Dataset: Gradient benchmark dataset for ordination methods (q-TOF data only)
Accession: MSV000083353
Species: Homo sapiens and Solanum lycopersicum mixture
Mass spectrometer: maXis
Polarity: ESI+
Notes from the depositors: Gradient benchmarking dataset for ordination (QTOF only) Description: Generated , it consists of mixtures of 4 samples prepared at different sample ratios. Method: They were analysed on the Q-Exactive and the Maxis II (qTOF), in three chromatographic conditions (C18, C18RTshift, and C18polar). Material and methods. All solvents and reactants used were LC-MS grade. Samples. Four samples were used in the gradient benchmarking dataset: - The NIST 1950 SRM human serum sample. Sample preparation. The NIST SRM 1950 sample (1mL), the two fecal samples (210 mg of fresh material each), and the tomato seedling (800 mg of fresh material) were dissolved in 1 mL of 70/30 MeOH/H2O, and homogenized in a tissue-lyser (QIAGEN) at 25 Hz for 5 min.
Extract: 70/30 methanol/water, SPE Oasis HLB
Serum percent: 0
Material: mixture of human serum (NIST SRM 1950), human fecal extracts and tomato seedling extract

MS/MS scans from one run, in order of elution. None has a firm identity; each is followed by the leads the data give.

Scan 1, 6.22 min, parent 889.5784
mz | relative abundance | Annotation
295.2065 | 38 | 
313.2159 | 42 | C21H29O2+
331.2260 | 245 | C21H31O3+
332.2297 | 62 | 
409.2753 | 50 | 
427.2844 | 215 | C27H39O4+
428.2865 | 51 | 
445.2949 | 999 | C27H41O5+
446.2980 | 260 | 
448.2543 | 37 | 
Identity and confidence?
Tentative composition C54H81O10+. Estimated probability 0.77.

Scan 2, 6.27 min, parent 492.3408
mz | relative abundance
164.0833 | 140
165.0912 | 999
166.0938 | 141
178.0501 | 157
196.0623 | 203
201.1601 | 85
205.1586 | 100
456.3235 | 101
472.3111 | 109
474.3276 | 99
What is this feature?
By mass alone: 165.0912 C10H13O2+. Ranked ion formulas (unconfirmed): C27H46N3O5+ (score 0.45, explains 78%). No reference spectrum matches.

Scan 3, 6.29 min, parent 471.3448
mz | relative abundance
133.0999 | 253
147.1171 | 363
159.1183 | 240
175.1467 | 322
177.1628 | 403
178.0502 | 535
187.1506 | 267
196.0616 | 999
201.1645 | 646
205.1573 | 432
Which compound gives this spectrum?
Ion formula C30H47O4+; adduct and structure open.

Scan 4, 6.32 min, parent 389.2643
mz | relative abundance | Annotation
145.0995 | 473 | 
147.1168 | 988 | C11H15+
159.1170 | 276 | C12H15+
161.1327 | 212 | C12H17+
199.1477 | 201 | C15H19+ (loss of C9H18O4)
213.1628 | 421 | C16H21+ (loss of C8H16O4)
307.2405 | 350 | C23H31+ (loss of CH6O4)
325.2537 | 999 | 
335.2369 | 216 | C24H31O+ (loss of 3 H2O)
353.2463 | 356 | C24H33O2+ (loss of 2 H2O)
Annotation?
Ion formula C24H37O4+; adduct and structure open. Estimated probability 1.00.

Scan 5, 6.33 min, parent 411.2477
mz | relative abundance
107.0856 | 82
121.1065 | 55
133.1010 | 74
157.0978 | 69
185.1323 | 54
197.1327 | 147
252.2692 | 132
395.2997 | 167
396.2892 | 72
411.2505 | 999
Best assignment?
Tentative composition C24H36NaO4+.

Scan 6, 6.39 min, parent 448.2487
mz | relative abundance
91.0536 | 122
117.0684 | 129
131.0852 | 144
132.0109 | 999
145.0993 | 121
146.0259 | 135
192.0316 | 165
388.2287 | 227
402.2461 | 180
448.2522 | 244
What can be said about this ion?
Precursor loses CH2O2 to 402.2461, C2H4O2 to 388.2287. By mass alone: 131.0852 C10H11+, 91.0536 C7H7+. Formula: undetermined. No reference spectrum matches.

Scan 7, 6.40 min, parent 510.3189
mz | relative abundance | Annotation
147.1169 | 273 | C11H15+
149.1342 | 209 | 
201.1645 | 574 | 
215.1782 | 412 | C16H23+
218.0802 | 579 | C12H12NO3+
236.0921 | 999 | C12H14NO4+
321.2557 | 274 | C24H33+ (loss of C7H11NO5)
339.2668 | 641 | C24H35O+ (loss of C7H9NO4)
492.3105 | 916 | C31H42NO4+ (loss of H2O)
493.3127 | 219 | 
Best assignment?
Tentative composition C31H44NO5+. Estimated probability 0.70.
Possible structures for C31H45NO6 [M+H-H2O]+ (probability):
  CC(CCC(=O)Nc1ccc(O)c(C(=O)O)c1)C1CCC2C3CCC4CC(O)CCC4(C)C3CC(O)C12C (in silico), p=0.20
  something else, p=0.80

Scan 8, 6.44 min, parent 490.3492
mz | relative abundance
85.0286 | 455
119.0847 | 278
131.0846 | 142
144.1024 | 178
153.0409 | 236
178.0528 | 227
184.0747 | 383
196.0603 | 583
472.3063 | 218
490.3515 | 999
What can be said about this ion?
By mass alone: 131.0846 C10H11+, 119.0847 C9H11+, 85.0286 C4H5O2+. Formula: undetermined. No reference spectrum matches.
